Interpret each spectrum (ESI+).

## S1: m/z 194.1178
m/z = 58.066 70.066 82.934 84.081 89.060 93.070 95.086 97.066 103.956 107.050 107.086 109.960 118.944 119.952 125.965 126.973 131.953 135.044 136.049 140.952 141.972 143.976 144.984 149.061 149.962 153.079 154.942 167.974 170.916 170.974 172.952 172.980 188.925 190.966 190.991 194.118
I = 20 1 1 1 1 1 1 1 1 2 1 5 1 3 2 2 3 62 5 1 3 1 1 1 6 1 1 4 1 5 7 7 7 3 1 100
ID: Best ion formula, uncertain: C11H16NO2+. Estimated probability 0.66. Eluted at 0.3 min.
Peak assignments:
  m/z 194.118 C11H16NO2+ precursor
  m/z 135.044 C8H7O2+
  m/z 58.066 C3H8N+
Chance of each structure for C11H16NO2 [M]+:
  28% (3-carboxyphenyl)methyl-trimethylazanium, C[N+](C)(C)Cc1cccc(C(=O)O)c1
  5% (4-carboxyphenyl)methyl-trimethylazanium, C[N+](C)(C)Cc1ccc(C(=O)O)cc1
  67% other

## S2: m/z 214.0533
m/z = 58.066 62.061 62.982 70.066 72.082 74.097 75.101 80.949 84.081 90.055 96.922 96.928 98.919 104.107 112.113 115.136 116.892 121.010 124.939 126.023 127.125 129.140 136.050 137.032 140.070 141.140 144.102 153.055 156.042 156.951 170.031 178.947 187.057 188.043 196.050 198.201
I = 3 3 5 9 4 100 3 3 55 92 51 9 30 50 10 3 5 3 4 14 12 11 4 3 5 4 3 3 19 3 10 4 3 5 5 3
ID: Best ion formula, uncertain: C9H12NO3S+. Eluted at 0.3 min.

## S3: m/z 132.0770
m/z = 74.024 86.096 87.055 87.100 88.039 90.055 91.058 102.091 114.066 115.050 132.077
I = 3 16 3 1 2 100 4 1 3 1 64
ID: [M+H]+ of C4H9N3O2, probably Creatine, CN(CC(=O)O)C(=N)N. Estimated probability 0.89. Eluted at 0.3 min.
Peak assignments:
  m/z 132.077 C4H10N3O2+ precursor
  m/z 90.055 C3H8NO2+
Chance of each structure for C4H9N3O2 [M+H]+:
  89% Creatine, CN(CC(=O)O)C(=N)N
  11% other

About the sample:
Species: Mus musculus
Acquired on: Q-Exactive
Preparation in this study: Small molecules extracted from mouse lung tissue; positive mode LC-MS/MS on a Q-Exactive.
Method: positive mode LC-MS/MS, Q-Exactive
Time: 4 weeks
Material: lung tissue
Genotype: LDLR knockout
Setting: In chamber
Latitude and longitude as deposited: 32.84 N, 117.26 W
Medium: high-fat diet
Treatment: intermittent hypoxia/hypercapnia (IHH)
Title: Mouse Lung Tissue Extract
